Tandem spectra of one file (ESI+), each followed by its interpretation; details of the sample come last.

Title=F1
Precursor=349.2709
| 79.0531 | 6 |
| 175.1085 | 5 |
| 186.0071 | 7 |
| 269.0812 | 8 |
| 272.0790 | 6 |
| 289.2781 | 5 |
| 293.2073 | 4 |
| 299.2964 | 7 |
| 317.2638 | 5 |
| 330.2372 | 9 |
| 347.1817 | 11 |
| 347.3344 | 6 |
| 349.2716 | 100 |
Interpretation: Tentative composition C20H38NaO3+. This ion alone may not settle the call. tR 465 s.

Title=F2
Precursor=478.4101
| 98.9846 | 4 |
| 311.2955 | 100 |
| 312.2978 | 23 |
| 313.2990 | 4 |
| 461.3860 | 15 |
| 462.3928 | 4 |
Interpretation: The ion is C26H56NO6+. Much of the strong signal is not assigned to this ion. tR 489 s.

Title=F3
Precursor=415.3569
| 83.0832 | 5 |
| 126.1424 | 8 |
| 133.0637 | 5 |
| 135.0807 | 7 | [C9H11O+]
| 150.0661 | 14 |
| 151.0747 | 100 | [C9H11O2+]
| 152.0802 | 15 |
| 153.0266 | 9 |
| 163.0515 | 6 |
| 165.0916 | 4 | [C10H13O2+]
| 167.1796 | 8 | [C12H23+]
| 176.0897 | 5 |
| 177.0967 | 7 |
| 191.1080 | 16 |
| 194.8306 | 6 |
| 205.1237 | 9 |
| 311.3053 | 5 |
| 312.2715 | 5 |
| 317.2896 | 5 |
| 319.2737 | 6 |
| 334.2792 | 4 |
| 352.3103 | 4 |
Interpretation: C28H47O2+; most likely C28H46O2 as [M+H]+. No structure assigned. Confidence 0.75. tR 469 s.
Chance of each structure for C28H46O2 [M+H]+: CC(C)=CCCC(C)CCCC(C)CCCC1(C)CCc2cc(O)c(C)c(C)c2O1: 0.14; CC(C)=CCCC(C)CCCC(C)CCC1(C)CCc2c(C)c(O)c(C)c(C)c2O1: 0.12; CC(=CCCC(C)CCCC1(C)CCc2cc(O)c(C)c(C)c2O1)CCCC(C)C: 0.09; CC(C)=CCCC(C)CCCC(C)CCCC1(C)CCc2c(C)c(O)cc(C)c2O1: 0.06; CC(=CCCC1(C)CCc2cc(O)c(C)c(C)c2O1)CCCC(C)CCCC(C)C: 0.06; something else: 0.53

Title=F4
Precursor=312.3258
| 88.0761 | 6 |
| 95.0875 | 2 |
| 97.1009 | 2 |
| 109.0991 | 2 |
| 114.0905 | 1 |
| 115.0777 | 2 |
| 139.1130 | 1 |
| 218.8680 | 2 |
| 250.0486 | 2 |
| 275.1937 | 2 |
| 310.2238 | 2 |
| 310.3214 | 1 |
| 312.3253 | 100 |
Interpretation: Tentative composition C20H42NO+. tR 482 s.

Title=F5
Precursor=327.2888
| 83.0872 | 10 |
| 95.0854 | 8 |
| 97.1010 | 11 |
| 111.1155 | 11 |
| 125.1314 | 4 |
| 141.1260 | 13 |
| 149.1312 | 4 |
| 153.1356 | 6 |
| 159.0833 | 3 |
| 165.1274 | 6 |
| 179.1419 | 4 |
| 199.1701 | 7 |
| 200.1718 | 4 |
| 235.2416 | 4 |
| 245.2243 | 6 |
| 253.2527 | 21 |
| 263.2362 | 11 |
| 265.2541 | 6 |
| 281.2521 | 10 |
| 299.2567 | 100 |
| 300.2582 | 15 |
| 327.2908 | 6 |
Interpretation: The ion is C20H39O3+. This scan alone may not settle the call. tR 465 s.

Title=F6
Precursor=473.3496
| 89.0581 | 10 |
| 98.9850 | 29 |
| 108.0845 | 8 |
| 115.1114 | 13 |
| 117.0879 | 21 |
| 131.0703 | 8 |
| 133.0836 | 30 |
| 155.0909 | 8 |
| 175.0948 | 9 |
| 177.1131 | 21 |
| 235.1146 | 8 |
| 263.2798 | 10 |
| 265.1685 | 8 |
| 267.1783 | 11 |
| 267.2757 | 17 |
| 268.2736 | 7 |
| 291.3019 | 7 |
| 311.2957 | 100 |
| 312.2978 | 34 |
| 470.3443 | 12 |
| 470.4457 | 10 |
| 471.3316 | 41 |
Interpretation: Small ions: 131.0703 C6H11O3+, 115.1114 C7H15O+. Formula: undetermined. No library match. tR 474 s.

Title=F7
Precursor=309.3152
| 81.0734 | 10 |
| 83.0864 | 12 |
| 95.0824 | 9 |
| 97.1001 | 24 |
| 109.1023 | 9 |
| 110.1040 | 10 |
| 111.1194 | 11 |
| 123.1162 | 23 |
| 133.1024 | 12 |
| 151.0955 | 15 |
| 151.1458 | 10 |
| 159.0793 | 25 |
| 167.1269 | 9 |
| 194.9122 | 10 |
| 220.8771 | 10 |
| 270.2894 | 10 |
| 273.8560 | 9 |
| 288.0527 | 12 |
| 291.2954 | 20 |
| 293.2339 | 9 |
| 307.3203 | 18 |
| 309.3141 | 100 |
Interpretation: Tentative composition C21H41O+. This scan alone may not settle the call. tR 485 s.

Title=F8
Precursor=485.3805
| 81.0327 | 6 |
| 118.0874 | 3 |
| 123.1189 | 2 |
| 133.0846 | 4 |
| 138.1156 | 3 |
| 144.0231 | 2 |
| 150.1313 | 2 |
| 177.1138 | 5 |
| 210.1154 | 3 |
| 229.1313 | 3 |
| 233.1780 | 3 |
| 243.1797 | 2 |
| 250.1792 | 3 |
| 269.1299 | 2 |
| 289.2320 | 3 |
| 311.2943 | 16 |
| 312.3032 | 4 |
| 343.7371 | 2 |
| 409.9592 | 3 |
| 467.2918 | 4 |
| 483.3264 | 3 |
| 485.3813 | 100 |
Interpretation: The ion is C26H54NaO6+. This ion alone may not settle the call. tR 474 s.

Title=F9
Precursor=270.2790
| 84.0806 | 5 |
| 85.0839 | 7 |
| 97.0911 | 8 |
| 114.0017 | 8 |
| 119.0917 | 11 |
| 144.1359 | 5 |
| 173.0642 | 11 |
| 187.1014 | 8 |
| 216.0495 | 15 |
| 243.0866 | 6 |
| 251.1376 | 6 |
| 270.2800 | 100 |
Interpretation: Tentative composition C17H36NO+. tR 487 s.

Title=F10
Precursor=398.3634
| 86.0961 | 62 | [C5H12N+]
| 97.0997 | 4 |
| 109.1002 | 6 |
| 111.1156 | 6 |
| 125.1347 | 4 |
| 132.1024 | 100 | [C6H14NO2+]
| 134.1049 | 5 |
| 143.1486 | 7 |
| 205.1032 | 6 |
| 229.0050 | 6 |
| 267.2651 | 6 |
| 268.2740 | 8 |
| 271.1498 | 4 |
| 311.2858 | 5 |
| 325.2873 | 7 |
| 352.3586 | 20 | [C23H46NO+ (CH2O2 lost)]
| 378.3439 | 4 |
| 380.2914 | 4 |
| 398.3633 | 28 | [C24H48NO3+ (precursor)]
Interpretation: [M+H]+ of C24H47NO3; a weak lead is 4-methyl-2-(octadecanoylamino)pentanoic acid, CCCCCCCCCCCCCCCCCC(=O)NC(CC(C)C)C(=O)O or something close to it. This scan alone may not settle the call. Confidence 0.51. tR 482 s.
Chance of each structure for C24H47NO3 [M+H]+: 4-methyl-2-(octadecanoylamino)pentanoic acid, CCCCCCCCCCCCCCCCCC(=O)NC(CC(C)C)C(=O)O: 0.18; something else: 0.82

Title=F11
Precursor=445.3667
| 83.0856 | 12 | [C6H11+]
| 149.0970 | 13 | [C10H13O+]
| 163.1142 | 9 |
| 164.0846 | 10 |
| 165.0891 | 100 |
| 166.0926 | 6 |
| 173.1396 | 8 |
| 175.1108 | 6 |
| 177.0914 | 9 | [C11H13O2+]
| 178.1013 | 6 |
| 191.1037 | 6 |
| 203.1078 | 13 |
| 205.1228 | 15 | [C13H17O2+]
| 219.1395 | 10 |
| 231.1383 | 9 | [C15H19O2+]
| 303.2346 | 7 |
| 317.2501 | 6 |
| 371.2921 | 6 |
| 427.3561 | 74 | [C29H47O2+ (H2O lost)]
| 428.3661 | 63 | [C29H48O2+•]
| 429.3686 | 29 |
| 443.3178 | 6 |
Interpretation: The ion is C29H49O3+. This scan alone may not settle the call. Confidence 0.94. tR 484 s.

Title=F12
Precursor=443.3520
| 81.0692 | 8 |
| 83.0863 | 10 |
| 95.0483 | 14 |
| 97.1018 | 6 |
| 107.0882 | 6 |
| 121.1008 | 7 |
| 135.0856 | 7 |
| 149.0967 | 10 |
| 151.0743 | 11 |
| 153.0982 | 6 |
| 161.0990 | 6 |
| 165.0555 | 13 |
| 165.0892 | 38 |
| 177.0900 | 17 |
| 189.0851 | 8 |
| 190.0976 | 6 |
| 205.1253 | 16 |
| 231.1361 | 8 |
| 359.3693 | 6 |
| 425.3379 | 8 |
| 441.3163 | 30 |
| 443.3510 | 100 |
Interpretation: C29H47O3+; most likely C29H46O3 as [M+H]+. No structure assigned. tR 465 s.

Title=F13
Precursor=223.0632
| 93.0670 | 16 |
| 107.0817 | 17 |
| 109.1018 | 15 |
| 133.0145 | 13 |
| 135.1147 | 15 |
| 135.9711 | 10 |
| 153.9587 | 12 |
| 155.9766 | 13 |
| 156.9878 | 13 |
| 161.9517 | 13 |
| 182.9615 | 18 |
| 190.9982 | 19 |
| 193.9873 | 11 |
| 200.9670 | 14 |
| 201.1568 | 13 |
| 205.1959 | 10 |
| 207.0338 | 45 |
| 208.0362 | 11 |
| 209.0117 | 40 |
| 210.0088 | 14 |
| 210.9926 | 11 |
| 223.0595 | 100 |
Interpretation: Reads as siloxane background ion. This scan alone may not settle the call. Confidence 0.93. tR 488 s.

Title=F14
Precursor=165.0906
| 81.0576 | 6 |
| 122.0730 | 14 | [C8H10O+•]
| 137.0961 | 12 | [C9H13O+ (CO lost)]
| 165.0918 | 100 | [C10H13O2+ (precursor)]
Interpretation: C10H13O2+; most likely C10H12O2 as [M+H]+. No structure assigned. Confidence 0.83. tR 484 s.
Chance of each structure for C10H12O2 [M+H]+: 4-Methoxy-2,5-dimethylbenzaldehyde, COc1cc(C)c(C=O)cc1C: 0.14; 3-methoxy-4,5-dimethylbenzaldehyde, COc1cc(C=O)cc(C)c1C: 0.06; 2-(3-methoxy-2-methylphenyl)acetaldehyde, COc1cccc(CC=O)c1C: 0.06; something else: 0.74

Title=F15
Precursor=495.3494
| 80.0526 | 5 |
| 89.0003 | 6 |
| 89.0588 | 11 |
| 119.0914 | 5 |
| 133.0873 | 23 |
| 141.0930 | 5 |
| 166.1010 | 5 |
| 168.1113 | 10 |
| 178.1185 | 5 |
| 221.1353 | 6 | [C14H21S+]
| 268.9690 | 6 |
| 311.2954 | 100 | [C20H39O2+]
| 312.2981 | 16 |
| 313.2966 | 6 |
| 365.2708 | 5 |
| 425.2874 | 8 | [C28H41OS+ (CH10O3 lost)]
| 434.3546 | 5 |
| 435.2748 | 8 |
| 435.3539 | 6 |
| 437.2329 | 7 |
| 492.8070 | 5 |
| 493.3405 | 10 |
Interpretation: Tentative composition C29H51O4S+. Confidence 0.59. tR 473 s.

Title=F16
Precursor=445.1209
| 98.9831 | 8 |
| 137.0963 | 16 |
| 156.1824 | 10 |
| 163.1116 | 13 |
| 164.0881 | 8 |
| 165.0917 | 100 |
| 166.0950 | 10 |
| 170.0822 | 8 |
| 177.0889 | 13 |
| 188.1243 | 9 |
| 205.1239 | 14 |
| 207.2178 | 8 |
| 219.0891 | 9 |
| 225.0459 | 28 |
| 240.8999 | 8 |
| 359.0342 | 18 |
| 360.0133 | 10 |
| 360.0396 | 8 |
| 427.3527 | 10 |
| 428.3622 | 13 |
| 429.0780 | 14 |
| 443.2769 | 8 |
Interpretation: Reads as siloxane background ion. This scan alone may not settle the call. Confidence 0.93. tR 487 s.

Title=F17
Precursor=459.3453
| 118.0267 | 5 |
| 137.0968 | 8 | [C9H13O+]
| 149.0958 | 17 | [C10H13O+]
| 165.0909 | 100 | [C10H13O2+]
| 166.0917 | 12 |
| 177.0902 | 6 | [C11H13O2+]
| 191.1041 | 8 |
| 203.1083 | 8 |
| 205.1222 | 21 | [C13H17O2+]
| 219.1361 | 5 |
| 227.1425 | 7 | [C16H19O+]
| 231.1419 | 17 |
| 305.2862 | 6 |
| 310.2780 | 7 |
| 385.3139 | 5 |
| 395.3269 | 6 |
| 413.3374 | 26 |
| 414.3455 | 13 |
| 441.3283 | 22 |
| 442.3405 | 8 |
| 443.3408 | 7 |
| 459.3463 | 44 | [C29H47O4+ (precursor)]
Interpretation: The ion is C29H47O4+. This scan alone may not settle the call. Confidence 0.92. tR 465 s.

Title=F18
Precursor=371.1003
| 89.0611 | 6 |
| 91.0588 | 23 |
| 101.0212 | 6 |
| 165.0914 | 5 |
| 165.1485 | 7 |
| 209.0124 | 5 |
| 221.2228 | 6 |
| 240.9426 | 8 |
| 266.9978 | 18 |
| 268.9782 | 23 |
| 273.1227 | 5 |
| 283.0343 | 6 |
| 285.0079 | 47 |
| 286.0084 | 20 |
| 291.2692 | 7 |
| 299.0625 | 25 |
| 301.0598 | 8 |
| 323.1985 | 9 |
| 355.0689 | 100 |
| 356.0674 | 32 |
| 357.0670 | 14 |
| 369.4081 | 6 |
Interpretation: Reads as siloxane background ion. Confidence 0.95. tR 487 s.

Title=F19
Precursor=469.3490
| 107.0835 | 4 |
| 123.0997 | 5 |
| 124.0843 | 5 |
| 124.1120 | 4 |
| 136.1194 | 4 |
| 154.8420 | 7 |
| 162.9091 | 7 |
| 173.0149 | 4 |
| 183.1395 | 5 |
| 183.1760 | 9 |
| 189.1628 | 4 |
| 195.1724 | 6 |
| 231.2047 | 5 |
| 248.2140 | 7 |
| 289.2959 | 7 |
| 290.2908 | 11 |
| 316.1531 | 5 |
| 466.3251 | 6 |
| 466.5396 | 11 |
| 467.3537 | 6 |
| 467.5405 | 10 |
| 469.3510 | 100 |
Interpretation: Small ions: 124.1120 C8H14N+. Formula: undetermined. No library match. tR 472 s.

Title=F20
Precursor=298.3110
| 81.0688 | 2 |
| 83.0485 | 3 | [C5H7O+]
| 83.0847 | 2 | [C6H11+]
| 84.0790 | 2 |
| 85.0912 | 3 |
| 88.0773 | 2 |
| 116.1073 | 2 | [C6H14NO+]
| 130.1212 | 2 |
| 214.2243 | 1 |
| 238.2473 | 1 |
| 240.2871 | 2 |
| 256.2642 | 41 | [C16H34NO+ (C3H6 lost)]
| 257.2646 | 10 |
| 258.0580 | 3 |
| 258.2675 | 4 |
| 282.2630 | 2 |
| 298.3111 | 100 | [C19H40NO+ (precursor)]
Interpretation: C19H40NO+; most likely C19H39NO as [M+H]+. No structure assigned. This scan alone may not settle the call. Confidence 0.78. tR 474 s.

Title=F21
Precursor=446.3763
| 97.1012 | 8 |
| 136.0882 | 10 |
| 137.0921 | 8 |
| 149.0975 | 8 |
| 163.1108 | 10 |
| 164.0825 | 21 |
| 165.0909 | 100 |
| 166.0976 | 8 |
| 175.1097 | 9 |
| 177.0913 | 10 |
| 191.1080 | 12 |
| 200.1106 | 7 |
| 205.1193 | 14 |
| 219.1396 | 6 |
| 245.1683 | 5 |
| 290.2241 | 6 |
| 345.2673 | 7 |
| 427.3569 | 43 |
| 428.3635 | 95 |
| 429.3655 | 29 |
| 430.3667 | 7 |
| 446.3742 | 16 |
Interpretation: Small ions: 166.0976 C8H12N3O+, 97.1012 C7H13+. Formula: undetermined. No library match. tR 483 s.

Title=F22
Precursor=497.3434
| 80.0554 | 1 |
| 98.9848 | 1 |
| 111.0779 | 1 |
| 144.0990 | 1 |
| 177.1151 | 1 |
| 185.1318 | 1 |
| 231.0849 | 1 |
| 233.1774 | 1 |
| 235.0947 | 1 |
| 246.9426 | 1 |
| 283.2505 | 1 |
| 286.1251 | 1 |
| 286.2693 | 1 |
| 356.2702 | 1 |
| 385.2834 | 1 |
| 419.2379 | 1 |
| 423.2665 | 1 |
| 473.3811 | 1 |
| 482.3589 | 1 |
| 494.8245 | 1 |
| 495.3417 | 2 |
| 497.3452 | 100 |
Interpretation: Tentative composition C26H50NaO7+. This ion alone may not settle the call. tR 479 s.

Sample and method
Source: Homo sapiens
Acquired on: maXis
Study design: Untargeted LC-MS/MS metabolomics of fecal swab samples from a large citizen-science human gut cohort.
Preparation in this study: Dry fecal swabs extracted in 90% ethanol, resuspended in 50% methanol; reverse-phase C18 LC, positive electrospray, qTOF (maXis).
Run details: extract: 90% ethanol, resuspended in 50% methanol; clinical group: unhealthy (not otherwise specified); material: feces
Title: AmericanGut3K dataset
